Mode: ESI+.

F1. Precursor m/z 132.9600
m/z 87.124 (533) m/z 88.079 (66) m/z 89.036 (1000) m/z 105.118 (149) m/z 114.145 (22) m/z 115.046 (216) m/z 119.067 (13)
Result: Likely inorganic or metal-containing ion. This scan alone may not settle the call. Estimated probability 0.60. Eluted at 329 s.

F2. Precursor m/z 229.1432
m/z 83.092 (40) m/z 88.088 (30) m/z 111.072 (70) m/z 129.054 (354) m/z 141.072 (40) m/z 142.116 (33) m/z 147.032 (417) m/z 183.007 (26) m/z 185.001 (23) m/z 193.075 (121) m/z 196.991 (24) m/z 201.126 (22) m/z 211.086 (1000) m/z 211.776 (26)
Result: Ion formula probably C12H21O4+. This scan alone may not settle the call. Much of the strong signal is not assigned to this ion. Eluted at 329 s.

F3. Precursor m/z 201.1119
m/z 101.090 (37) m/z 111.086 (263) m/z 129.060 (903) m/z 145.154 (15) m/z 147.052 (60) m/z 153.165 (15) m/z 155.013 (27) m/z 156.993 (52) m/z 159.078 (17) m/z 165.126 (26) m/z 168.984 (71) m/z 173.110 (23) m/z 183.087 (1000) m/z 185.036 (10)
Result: Ion formula probably C10H17O4+. This scan alone may not settle the call. Much of the strong signal is not assigned to this ion. Eluted at 329 s.

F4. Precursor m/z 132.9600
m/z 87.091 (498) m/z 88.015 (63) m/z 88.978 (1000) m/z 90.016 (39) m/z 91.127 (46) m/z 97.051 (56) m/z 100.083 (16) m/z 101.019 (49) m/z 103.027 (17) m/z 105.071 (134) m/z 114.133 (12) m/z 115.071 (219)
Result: Likely inorganic or metal-containing ion. This scan alone may not settle the call. Estimated probability 0.78. Eluted at 330 s.

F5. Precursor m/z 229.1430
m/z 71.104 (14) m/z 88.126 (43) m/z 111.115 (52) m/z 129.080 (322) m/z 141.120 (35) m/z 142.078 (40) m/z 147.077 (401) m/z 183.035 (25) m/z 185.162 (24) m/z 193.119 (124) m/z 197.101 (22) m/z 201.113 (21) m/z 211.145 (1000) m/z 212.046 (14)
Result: Ion formula probably C12H21O4+. This scan alone may not settle the call. Much of the strong signal is not assigned to this ion. Eluted at 330 s.

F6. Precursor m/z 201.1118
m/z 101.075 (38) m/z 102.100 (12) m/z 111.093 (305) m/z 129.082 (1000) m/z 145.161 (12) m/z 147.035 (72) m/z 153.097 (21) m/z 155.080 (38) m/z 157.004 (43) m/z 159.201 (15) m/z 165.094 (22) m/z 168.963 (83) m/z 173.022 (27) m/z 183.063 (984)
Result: Ion formula probably C10H17O4+. This scan alone may not settle the call. Much of the strong signal is not assigned to this ion. Eluted at 330 s.

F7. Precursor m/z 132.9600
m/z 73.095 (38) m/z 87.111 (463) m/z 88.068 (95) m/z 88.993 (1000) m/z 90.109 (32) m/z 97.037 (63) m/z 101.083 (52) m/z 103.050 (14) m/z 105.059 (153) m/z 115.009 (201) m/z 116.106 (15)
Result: Likely inorganic or metal-containing ion. This scan alone may not settle the call. Estimated probability 0.78. Eluted at 331 s.

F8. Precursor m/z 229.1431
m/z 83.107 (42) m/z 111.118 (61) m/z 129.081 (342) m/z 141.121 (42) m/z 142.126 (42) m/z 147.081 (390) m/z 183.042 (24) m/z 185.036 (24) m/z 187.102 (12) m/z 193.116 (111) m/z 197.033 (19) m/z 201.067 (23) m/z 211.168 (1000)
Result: Ion formula probably C12H21O4+. This scan alone may not settle the call. Much of the strong signal is not assigned to this ion. Eluted at 331 s.

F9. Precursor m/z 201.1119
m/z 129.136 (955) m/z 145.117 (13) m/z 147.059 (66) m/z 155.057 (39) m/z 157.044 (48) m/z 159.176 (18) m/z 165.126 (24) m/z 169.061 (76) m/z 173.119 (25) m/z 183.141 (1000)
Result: Ion formula probably C10H17O4+. This scan alone may not settle the call. Much of the strong signal is not assigned to this ion. Eluted at 331 s.

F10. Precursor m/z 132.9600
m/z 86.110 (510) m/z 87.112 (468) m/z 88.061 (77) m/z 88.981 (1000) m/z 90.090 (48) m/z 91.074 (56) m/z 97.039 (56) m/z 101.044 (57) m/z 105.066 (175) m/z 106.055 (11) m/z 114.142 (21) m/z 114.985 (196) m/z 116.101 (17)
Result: Likely inorganic or metal-containing ion. This scan alone may not settle the call. Estimated probability 0.78. Eluted at 332 s.

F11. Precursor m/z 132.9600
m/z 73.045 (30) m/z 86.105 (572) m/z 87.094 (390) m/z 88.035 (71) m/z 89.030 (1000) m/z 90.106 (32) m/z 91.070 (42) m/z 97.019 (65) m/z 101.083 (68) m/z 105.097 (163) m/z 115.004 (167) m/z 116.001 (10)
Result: Likely inorganic or metal-containing ion. This scan alone may not settle the call. Estimated probability 0.78. Eluted at 333 s.

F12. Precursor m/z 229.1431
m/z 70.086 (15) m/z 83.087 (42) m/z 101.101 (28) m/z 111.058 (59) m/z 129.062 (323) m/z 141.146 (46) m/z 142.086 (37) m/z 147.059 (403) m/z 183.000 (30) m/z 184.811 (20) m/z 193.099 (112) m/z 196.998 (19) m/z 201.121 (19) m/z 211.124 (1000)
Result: Ion formula probably C12H21O4+. This scan alone may not settle the call. Much of the strong signal is not assigned to this ion. Eluted at 333 s.

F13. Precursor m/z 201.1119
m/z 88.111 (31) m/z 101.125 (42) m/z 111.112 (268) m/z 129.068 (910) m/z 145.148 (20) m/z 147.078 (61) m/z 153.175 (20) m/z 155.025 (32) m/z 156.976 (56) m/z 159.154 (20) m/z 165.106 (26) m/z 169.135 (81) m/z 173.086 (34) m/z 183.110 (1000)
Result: Ion formula probably C10H17O4+. This scan alone may not settle the call. Much of the strong signal is not assigned to this ion. Eluted at 333 s.

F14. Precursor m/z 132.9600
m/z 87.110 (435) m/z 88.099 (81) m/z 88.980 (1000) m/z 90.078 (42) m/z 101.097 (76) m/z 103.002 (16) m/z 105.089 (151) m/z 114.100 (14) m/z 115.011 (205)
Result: Likely inorganic or metal-containing ion. This scan alone may not settle the call. Estimated probability 0.78. Eluted at 334 s.

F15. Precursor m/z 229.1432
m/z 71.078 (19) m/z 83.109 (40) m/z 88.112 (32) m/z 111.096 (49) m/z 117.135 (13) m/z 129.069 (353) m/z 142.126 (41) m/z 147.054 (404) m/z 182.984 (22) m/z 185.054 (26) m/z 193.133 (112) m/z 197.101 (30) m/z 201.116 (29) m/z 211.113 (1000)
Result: Ion formula probably C12H21O4+. This scan alone may not settle the call. Much of the strong signal is not assigned to this ion. Eluted at 334 s.

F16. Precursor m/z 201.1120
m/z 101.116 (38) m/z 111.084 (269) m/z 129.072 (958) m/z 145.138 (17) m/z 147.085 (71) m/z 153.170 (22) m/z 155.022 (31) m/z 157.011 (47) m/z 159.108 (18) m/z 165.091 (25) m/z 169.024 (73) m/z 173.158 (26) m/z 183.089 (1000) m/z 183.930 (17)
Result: Ion formula probably C10H17O4+. This scan alone may not settle the call. Much of the strong signal is not assigned to this ion. Eluted at 334 s.

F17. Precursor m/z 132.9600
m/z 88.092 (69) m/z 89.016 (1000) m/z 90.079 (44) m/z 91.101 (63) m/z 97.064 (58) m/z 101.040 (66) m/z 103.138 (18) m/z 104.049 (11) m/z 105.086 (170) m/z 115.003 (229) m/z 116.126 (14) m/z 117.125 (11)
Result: Likely inorganic or metal-containing ion. This scan alone may not settle the call. Estimated probability 0.78. Eluted at 335 s.

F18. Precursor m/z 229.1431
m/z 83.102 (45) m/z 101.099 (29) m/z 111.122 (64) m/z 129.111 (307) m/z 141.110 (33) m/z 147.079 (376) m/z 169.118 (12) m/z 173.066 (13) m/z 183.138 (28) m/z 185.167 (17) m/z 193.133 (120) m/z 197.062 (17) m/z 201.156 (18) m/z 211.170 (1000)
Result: Ion formula probably C12H21O4+. This scan alone may not settle the call. Much of the strong signal is not assigned to this ion. Eluted at 335 s.

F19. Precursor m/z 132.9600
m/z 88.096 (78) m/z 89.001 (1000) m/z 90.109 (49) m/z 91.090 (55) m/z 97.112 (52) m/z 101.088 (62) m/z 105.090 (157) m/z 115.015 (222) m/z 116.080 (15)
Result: Likely inorganic or metal-containing ion. This scan alone may not settle the call. Estimated probability 0.78. Eluted at 336 s.

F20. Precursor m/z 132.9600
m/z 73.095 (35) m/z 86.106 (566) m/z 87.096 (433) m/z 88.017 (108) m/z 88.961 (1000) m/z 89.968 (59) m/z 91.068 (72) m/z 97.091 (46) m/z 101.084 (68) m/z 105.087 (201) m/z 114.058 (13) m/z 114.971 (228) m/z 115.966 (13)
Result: Likely inorganic or metal-containing ion. This scan alone may not settle the call. Estimated probability 0.78. Eluted at 337 s.

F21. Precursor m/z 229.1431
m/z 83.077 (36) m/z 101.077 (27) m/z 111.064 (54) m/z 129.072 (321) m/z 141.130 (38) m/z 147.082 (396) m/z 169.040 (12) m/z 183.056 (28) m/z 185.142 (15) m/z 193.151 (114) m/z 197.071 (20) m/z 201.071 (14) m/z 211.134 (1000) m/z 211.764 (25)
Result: Ion formula probably C12H21O4+. This scan alone may not settle the call. Estimated probability 0.85. Eluted at 337 s.
Fragment ions: 211.134 C12H19O3+ loss of H2O

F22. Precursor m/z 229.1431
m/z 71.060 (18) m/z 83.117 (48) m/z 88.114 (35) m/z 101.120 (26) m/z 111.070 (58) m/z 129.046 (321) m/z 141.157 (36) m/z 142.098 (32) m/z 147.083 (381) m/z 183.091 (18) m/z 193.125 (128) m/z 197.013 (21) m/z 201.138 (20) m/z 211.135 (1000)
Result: Ion formula probably C12H21O4+. Eluted at 338 s.

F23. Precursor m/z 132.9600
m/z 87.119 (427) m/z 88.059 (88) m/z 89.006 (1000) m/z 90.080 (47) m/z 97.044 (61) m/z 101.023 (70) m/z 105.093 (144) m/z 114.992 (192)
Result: Likely inorganic or metal-containing ion. This scan alone may not settle the call. Estimated probability 0.50. Eluted at 339 s.

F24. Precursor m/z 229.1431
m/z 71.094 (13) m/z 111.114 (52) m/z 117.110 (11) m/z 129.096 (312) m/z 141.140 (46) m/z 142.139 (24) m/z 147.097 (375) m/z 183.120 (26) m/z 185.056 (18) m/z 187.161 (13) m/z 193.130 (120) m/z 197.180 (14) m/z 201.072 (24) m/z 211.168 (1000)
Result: Ion formula probably C12H21O4+. This scan alone may not settle the call. Much of the strong signal is not assigned to this ion. Eluted at 339 s.

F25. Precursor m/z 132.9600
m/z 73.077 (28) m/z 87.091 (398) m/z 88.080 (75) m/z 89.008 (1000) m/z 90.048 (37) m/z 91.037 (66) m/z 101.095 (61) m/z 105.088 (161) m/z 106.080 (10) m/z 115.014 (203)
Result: Likely inorganic or metal-containing ion. This scan alone may not settle the call. Estimated probability 0.78. Eluted at 340 s.

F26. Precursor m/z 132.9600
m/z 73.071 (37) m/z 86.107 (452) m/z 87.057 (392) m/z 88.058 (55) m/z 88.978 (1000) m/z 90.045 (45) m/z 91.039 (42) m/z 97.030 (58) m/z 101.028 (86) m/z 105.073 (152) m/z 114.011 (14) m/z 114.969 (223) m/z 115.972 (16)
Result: Likely inorganic or metal-containing ion. This scan alone may not settle the call. Estimated probability 0.78. Eluted at 341 s.

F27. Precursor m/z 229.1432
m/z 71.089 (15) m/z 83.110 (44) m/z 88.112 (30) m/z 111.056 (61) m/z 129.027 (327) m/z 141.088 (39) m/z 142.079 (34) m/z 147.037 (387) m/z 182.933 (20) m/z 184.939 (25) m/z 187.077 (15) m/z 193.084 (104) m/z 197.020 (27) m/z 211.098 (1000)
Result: Ion formula probably C12H21O4+. This scan alone may not settle the call. Much of the strong signal is not assigned to this ion. Eluted at 341 s.

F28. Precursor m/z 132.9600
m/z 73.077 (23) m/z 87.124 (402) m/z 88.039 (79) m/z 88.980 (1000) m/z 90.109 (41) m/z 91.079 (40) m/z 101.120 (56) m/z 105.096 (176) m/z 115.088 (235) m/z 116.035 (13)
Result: Likely inorganic or metal-containing ion. This scan alone may not settle the call. Estimated probability 0.78. Eluted at 342 s.

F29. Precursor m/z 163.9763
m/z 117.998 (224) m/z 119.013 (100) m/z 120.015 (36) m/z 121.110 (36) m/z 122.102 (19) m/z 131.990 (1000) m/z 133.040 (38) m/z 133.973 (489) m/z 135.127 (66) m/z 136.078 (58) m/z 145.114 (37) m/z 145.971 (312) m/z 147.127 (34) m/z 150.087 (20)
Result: Likely inorganic or metal-containing ion. This scan alone may not settle the call. Estimated probability 0.77. Eluted at 342 s.

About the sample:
Source: Homo sapiens
Mass spectrometer: LTQ Orbitrap Velos (Thermo Scientific)
Preparation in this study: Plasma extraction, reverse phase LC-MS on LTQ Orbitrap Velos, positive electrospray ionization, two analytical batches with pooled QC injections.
Sample metadata: material: maternal plasma
Project: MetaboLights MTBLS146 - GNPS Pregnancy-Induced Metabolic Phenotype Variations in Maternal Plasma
